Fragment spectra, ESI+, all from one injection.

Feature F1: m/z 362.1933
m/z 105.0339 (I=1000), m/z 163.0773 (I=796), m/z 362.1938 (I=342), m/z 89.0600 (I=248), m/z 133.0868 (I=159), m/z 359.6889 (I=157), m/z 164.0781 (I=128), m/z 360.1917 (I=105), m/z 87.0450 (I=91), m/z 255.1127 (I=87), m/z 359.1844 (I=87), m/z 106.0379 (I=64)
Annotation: Tentative composition C20H26NO5+. The selected precursor is its M+2 isotope peak. It comes off at 3.6 min.

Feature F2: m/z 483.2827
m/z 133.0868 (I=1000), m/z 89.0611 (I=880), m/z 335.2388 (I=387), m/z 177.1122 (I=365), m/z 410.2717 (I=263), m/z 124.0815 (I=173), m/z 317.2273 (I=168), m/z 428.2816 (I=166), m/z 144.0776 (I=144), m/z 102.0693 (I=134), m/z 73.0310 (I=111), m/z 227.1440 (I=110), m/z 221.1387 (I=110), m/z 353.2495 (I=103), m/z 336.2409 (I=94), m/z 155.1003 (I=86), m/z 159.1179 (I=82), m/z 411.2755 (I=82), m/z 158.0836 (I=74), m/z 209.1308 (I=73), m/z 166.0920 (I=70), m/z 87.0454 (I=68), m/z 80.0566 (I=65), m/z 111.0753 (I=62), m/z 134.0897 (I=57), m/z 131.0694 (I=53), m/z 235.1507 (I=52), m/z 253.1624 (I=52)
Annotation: By mass alone: 89.0611 C4H9O2+, 87.0454 C4H7O2+. It comes off at 3.9 min.

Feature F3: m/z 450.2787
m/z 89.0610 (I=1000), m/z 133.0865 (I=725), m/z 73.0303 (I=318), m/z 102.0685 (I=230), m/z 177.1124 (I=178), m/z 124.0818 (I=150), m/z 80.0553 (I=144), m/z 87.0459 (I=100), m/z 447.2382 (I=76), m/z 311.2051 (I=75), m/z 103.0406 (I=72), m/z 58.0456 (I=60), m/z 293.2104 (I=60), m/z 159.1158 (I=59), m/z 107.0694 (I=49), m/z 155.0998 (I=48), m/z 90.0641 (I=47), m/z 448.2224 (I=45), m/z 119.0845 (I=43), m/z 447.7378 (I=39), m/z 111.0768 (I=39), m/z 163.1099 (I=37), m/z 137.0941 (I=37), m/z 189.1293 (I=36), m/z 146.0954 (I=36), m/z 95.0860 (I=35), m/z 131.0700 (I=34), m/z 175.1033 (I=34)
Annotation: By mass alone: 89.0610 C4H9O2+, 87.0459 C4H7O2+, 73.0303 C3H5O2+. It comes off at 3.8 min.

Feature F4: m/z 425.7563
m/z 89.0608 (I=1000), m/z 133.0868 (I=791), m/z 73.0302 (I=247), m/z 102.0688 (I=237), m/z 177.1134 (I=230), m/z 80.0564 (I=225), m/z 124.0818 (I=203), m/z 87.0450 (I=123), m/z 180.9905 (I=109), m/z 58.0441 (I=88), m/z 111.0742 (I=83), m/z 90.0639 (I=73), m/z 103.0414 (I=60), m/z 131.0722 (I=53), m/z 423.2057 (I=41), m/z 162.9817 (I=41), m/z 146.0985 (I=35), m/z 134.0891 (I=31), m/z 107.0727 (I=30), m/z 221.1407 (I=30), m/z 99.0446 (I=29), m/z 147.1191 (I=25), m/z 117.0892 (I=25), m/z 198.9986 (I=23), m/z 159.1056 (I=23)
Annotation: By mass alone: 89.0608 C4H9O2+, 87.0450 C4H7O2+, 73.0302 C3H5O2+. It comes off at 3.8 min.

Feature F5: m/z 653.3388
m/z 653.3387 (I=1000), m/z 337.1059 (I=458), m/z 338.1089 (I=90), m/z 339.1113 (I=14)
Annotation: Tentative composition C28H54NaO15+. This ion alone may not settle the call. It comes off at 3.4 min.

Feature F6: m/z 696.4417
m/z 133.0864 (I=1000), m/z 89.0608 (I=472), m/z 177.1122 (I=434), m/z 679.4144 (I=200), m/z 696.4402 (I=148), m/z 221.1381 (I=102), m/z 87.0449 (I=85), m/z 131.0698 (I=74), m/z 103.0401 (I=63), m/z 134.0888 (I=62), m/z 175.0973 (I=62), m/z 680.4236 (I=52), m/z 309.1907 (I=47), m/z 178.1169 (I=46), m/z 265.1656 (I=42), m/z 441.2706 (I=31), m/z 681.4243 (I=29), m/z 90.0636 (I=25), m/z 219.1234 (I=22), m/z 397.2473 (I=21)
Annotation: [M+NH4]+ of C30H62O16, probably HO-PEG15-OH, OCCOCCOCCOCCOCCOCCOCCOCCOCCOCCOCCOCCOCCOCCOCCO. Class: Organooxygen compounds. It comes off at 3.6 min.
Peak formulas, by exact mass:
- 87.0449 = C4H7O2+
- 89.0608 = C4H9O2+ (piece *CCOCCO)
- 103.0401 = C4H7O3+
- 131.0698 = C6H11O3+
- 133.0864 = C6H13O3+ (piece *CCOCCOCCO)
- 175.0973 = C8H15O4+
- 177.1122 = C8H17O4+ (piece *CCOCCOCCOCCO)
- 221.1381 = C10H21O5+ (piece *CCOCCOCCOCCOCCO)
- 265.1656 = C12H25O6+ (piece *CCOCCOCCOCCOCCOCCO)
- 309.1907 = C14H29O7+ (piece *CCOCCOCCOCCOCCOCCOCCO)
- 679.4144 = C30H63O16+
- 696.4402 = C30H66NO16+ precursor
Structure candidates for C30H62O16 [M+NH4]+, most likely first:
- HO-PEG15-OH, OCCOCCOCCOCCOCCOCCOCCOCCOCCOCCOCCOCCOCCOCCOCCO, p=0.75
- not listed, p=0.25

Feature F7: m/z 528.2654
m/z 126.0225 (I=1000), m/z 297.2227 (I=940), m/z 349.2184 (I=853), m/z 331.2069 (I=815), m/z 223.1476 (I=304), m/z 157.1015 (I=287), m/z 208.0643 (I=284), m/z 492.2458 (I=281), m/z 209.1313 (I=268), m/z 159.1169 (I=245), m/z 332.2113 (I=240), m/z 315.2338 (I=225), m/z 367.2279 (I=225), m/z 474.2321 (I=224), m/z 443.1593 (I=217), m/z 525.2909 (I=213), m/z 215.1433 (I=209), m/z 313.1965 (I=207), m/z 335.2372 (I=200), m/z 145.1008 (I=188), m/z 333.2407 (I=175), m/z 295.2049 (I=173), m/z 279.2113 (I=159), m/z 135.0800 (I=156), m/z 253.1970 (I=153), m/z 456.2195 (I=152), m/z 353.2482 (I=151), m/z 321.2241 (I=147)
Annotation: Likely formula C26H41NO8S ([M+H]+, ion C26H42NO8S+). Class: Steroids and steroid derivatives. It comes off at 3.5 min.
Peak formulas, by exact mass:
- 126.0225 = C2H8NO3S+
- 135.0800 = C9H11O+
- 145.1008 = C11H13+
- 157.1015 = C12H13+
- 159.1169 = C12H15+
- 208.0643 = C7H14NO4S+
- 209.1313 = C16H17+
- 215.1433 = C15H19O+
- 223.1476 = C17H19+
- 279.2113 = C21H27+
- 295.2049 = C21H27O+
- 333.2407 = C21H33O3+
- 335.2372 = C24H31O+
- 456.2195 = C26H34NO4S+
- 474.2321 = C26H36NO5S+
- 492.2458 = C26H38NO6S+

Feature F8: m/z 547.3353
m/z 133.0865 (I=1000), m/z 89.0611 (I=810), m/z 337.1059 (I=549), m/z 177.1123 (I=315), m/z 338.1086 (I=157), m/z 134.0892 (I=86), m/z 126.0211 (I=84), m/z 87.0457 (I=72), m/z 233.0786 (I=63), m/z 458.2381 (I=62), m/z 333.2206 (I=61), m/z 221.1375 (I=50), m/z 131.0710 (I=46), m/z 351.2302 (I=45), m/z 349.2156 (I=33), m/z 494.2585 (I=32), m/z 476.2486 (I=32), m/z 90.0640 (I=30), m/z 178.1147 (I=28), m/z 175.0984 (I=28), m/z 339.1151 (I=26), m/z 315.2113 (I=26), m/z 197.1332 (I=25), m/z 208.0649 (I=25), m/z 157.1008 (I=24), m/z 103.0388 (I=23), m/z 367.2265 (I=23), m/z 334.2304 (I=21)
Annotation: [M+H]+ of C24H50O13, probably dodecaethylene glycol, OCCOCCOCCOCCOCCOCCOCCOCCOCCOCCOCCOCCO. Class: Organooxygen compounds. It comes off at 3.3 min.
Peak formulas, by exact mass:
- 87.0457 = C4H7O2+
- 89.0611 = C4H9O2+ (piece *CCOCCO)
- 131.0710 = C6H11O3+
- 133.0865 = C6H13O3+ (piece *CCOCCOCCO)
- 177.1123 = C8H17O4+ (piece *CCOCCOCCOCCO)
- 221.1375 = C10H21O5+ (piece *CCOCCOCCOCCOCCO)
Structure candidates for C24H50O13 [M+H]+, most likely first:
- dodecaethylene glycol, OCCOCCOCCOCCOCCOCCOCCOCCOCCOCCOCCOCCO, p=0.76
- not listed, p=0.24

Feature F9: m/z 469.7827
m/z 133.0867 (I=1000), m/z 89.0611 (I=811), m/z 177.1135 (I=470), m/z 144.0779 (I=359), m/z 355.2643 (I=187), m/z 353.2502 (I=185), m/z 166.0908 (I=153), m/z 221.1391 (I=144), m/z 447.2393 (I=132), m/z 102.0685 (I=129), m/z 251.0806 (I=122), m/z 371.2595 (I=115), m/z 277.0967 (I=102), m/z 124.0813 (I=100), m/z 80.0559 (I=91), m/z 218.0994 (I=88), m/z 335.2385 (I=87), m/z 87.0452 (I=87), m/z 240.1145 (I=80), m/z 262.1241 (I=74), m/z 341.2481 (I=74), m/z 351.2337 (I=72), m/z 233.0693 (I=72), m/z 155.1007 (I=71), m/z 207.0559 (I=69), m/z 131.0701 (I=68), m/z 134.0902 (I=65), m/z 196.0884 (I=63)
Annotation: By mass alone: 89.0611 C4H9O2+, 87.0452 C4H7O2+. It comes off at 3.8 min.

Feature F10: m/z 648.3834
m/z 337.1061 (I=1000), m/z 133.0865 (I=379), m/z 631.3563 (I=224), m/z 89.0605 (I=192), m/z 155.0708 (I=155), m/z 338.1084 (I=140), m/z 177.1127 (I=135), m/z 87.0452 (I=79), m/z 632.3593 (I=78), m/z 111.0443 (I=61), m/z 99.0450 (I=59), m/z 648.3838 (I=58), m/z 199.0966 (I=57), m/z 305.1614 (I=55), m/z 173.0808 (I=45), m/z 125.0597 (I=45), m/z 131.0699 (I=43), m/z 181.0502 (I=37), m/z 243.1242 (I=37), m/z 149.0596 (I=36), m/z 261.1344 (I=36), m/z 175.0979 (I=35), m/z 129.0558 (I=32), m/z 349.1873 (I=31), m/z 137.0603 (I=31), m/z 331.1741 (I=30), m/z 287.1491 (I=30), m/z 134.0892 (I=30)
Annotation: Likely formula C28H54O15 ([M+NH4]+, ion C28H58NO15+). It comes off at 3.4 min.
Peak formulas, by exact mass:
- 87.0452 = C4H7O2+
- 89.0605 = C4H9O2+
- 99.0450 = C5H7O2+
- 111.0443 = C6H7O2+
- 125.0597 = C7H9O2+
- 131.0699 = C6H11O3+
- 133.0865 = C6H13O3+
- 155.0708 = C8H11O3+
- 173.0808 = C8H13O4+
- 177.1127 = C8H17O4+
- 199.0966 = C10H15O4+
- 305.1614 = C14H25O7+
- 631.3563 = C28H55O15+
- 648.3838 = C28H58NO15+ precursor
Structure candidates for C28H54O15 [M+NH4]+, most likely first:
- O=C(O)CCCCC(=O)OCCOCCOCCOCCOCCOCCOCCOCCOCCOCCOCCO, p=0.04
- OCCOCCOCCOCCOCCOCCOC1COC2C(OCCOCCOCCOCCOCCO)COC12 (in silico), p=0.03
- O=C(CCCCC(=O)OCCOCCOCCOCCOCCOCCO)OCCOCCOCCOCCOCCO (in silico), p=0.03
- not listed, p=0.90

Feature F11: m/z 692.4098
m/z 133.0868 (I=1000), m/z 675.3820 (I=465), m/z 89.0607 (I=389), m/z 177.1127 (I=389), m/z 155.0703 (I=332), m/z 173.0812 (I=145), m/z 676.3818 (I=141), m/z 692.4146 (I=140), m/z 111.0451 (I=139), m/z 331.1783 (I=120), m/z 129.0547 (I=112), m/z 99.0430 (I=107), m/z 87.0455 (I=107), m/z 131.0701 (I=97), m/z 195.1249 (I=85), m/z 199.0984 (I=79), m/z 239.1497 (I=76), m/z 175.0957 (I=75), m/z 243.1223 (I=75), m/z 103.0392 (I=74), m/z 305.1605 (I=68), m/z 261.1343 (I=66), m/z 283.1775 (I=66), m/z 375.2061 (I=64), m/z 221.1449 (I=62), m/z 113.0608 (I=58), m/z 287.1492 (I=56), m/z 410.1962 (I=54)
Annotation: Likely formula C30H58O16 ([M+NH4]+, ion C30H62NO16+). This scan alone may not settle the call. It comes off at 3.5 min.
Peak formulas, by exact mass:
- 87.0455 = C4H7O2+
- 89.0607 = C4H9O2+
- 99.0430 = C5H7O2+
- 103.0392 = C4H7O3+
- 111.0451 = C6H7O2+
- 113.0608 = C6H9O2+
- 129.0547 = C6H9O3+
- 131.0701 = C6H11O3+
- 133.0868 = C6H13O3+
- 155.0703 = C8H11O3+
- 173.0812 = C8H13O4+
- 175.0957 = C8H15O4+
- 177.1127 = C8H17O4+
- 195.1249 = C8H19O5+
- 199.0984 = C10H15O4+
- 239.1497 = C10H23O6+
- 243.1223 = C12H19O5+
- 261.1343 = C12H21O6+
- 283.1775 = C12H27O7+
- 287.1492 = C14H23O6+
- 305.1605 = C14H25O7+
- 331.1783 = C16H27O7+
- 675.3820 = C30H59O16+
- 676.3818 = C29H58NO16+
- 692.4146 = C30H62NO16+ precursor
Structure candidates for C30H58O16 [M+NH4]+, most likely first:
- OCCOCCOCCOCCOCCOCCOC1COC2C(OCCOCCOCCOCCOCCOCCO)COC12 (in silico), p=0.07
- O=C(O)CCCCC(=O)OCCOCCOCCOCCOCCOCCOCCOCCOCCOCCOCCOCCO, p=0.03
- O=C(CCCCC(=O)OCCOCCOCCOCCOCCOCCO)OCCOCCOCCOCCOCCOCCO (in silico), p=0.03
- not listed, p=0.87

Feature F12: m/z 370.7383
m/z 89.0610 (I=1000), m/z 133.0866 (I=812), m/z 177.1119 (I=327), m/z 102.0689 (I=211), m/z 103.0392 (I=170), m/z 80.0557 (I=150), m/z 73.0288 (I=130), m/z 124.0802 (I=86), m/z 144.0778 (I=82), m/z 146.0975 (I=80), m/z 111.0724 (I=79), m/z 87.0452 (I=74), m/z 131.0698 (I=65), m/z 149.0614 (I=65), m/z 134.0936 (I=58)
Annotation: By mass alone: 89.0610 C4H9O2+, 87.0452 C4H7O2+, 73.0288 C3H5O2+. It comes off at 3.6 min.

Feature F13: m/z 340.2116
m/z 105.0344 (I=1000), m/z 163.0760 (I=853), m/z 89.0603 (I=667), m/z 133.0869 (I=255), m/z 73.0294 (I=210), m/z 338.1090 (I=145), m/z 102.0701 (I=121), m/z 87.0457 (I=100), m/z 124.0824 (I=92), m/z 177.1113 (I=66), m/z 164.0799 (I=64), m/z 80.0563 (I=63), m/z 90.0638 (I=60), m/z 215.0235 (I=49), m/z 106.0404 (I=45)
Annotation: Tentative formulas, best first: C18H30NO5+ 0.42. By mass alone: 89.0603 C4H9O2+, 87.0457 C4H7O2+, 73.0294 C3H5O2+. It comes off at 3.6 min.

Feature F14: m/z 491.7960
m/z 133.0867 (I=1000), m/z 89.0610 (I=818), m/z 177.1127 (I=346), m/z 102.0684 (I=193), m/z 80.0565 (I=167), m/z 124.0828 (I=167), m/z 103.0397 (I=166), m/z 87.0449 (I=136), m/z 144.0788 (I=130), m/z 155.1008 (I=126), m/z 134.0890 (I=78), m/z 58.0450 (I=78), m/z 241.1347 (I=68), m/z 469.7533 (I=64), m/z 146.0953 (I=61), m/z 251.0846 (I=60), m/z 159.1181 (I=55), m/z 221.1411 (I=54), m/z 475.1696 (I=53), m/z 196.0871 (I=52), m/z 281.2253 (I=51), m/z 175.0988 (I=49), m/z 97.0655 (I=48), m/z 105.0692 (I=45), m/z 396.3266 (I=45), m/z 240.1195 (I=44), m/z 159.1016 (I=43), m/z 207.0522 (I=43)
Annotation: By mass alone: 89.0610 C4H9O2+, 87.0449 C4H7O2+. It comes off at 3.9 min.

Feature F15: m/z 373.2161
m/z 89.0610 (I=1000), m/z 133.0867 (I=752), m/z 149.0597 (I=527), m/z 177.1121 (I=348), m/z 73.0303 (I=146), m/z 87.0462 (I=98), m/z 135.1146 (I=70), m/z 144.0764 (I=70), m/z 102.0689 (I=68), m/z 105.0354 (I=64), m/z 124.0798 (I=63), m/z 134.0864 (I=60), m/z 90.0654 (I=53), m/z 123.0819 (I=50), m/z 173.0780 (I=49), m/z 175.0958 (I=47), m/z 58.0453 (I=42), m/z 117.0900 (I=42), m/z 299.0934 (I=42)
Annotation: By mass alone: 89.0610 C4H9O2+, 87.0462 C4H7O2+, 73.0303 C3H5O2+. It comes off at 3.6 min.

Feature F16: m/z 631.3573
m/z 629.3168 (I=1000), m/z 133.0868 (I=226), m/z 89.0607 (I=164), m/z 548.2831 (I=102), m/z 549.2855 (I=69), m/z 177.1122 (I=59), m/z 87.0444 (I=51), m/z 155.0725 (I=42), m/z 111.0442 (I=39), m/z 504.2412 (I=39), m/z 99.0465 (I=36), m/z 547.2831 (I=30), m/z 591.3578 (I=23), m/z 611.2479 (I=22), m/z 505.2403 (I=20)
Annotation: Tentative composition C28H55O15+. This scan alone may not settle the call. Some main peaks are unassigned, so the spectrum may be mixed. It comes off at 3.4 min.

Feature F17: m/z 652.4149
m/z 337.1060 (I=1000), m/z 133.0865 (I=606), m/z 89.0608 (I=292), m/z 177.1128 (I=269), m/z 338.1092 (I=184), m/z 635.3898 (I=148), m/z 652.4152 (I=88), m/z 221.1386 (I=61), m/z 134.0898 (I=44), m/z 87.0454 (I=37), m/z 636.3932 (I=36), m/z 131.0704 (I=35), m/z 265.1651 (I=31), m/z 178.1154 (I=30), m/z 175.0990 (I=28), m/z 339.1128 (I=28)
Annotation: Ion formula C28H62NO15+; adduct and structure open. Class: Organooxygen compounds. It comes off at 3.5 min.
Peak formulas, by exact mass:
- 89.0608 = C4H9O2+
- 133.0865 = C6H13O3+
- 177.1128 = C8H17O4+
- 221.1386 = C10H21O5+
- 635.3898 = C28H59O15+
- 652.4152 = C28H62NO15+ precursor

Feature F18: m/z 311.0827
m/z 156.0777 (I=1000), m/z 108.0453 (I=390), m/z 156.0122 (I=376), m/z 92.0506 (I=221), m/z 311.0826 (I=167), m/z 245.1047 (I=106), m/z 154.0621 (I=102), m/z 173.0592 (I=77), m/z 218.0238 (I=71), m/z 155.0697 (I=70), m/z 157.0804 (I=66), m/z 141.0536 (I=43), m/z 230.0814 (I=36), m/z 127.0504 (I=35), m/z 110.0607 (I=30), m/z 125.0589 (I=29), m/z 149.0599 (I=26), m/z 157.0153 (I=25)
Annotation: [M+H]+ of C12H14N4O4S, probably Sulfadimethoxine, COc1cc(NS(=O)(=O)c2ccc(N)cc2)nc(OC)n1. Class: Benzene and substituted derivatives. It comes off at 3.9 min.
Peak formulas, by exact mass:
- 92.0506 = C6H6N+ (piece *c1ccc(N)cc1)
- 108.0453 = C6H6NO+
- 154.0621 = C6H8N3O2+ (piece *Nc1cc(OC)nc(OC)n1)
- 155.0697 = C8H11O3+
- 156.0122 = C6H6NO2S+ (piece *S(=O)(=O)c1ccc(N)cc1)
- 156.0777 = C6H10N3O2+ (piece *Nc1cc(OC)nc(OC)n1)
- 218.0238 = C6H8N3O4S+ (piece *S(=O)(=O)Nc1cc(OC)nc(OC)n1)
- 245.1047 = C12H13N4O2+
- 311.0826 = C12H15N4O4S+ precursor
Structure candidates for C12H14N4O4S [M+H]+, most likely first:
- Sulfadimethoxine, COc1cc(NS(=O)(=O)c2ccc(N)cc2)nc(OC)n1, p=0.79
- sulphamoprine, COc1cc(OC)nc(NS(=O)(=O)c2ccc(N)cc2)n1, p=0.09
- Sulfadoxine, COc1ncnc(NS(=O)(=O)c2ccc(N)cc2)c1OC, p=0.05
- not listed, p=0.07

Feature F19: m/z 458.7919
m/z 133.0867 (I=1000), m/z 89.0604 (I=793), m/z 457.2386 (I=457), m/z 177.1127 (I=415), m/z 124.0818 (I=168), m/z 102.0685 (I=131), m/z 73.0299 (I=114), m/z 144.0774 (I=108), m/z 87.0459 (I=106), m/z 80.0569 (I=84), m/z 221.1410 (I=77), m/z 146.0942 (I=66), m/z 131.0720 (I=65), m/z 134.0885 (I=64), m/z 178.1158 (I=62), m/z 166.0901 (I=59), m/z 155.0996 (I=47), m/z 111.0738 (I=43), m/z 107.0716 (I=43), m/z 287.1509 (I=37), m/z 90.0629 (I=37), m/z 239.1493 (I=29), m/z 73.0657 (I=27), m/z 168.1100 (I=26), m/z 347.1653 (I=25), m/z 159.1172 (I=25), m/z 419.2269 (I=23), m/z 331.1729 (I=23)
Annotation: By mass alone: 89.0604 C4H9O2+, 87.0459 C4H7O2+, 73.0299 C3H5O2+. It comes off at 3.8 min.

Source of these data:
Source: Homo sapiens
MS platform: maXis
Study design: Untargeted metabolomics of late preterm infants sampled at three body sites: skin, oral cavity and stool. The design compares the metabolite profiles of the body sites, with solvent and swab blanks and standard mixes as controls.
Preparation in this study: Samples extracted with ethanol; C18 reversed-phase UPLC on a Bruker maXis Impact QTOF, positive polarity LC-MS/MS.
Method: C18 RP-UPLC maXis Impact positive mode
Clinical group: healthy late preterm infant
Material: feces
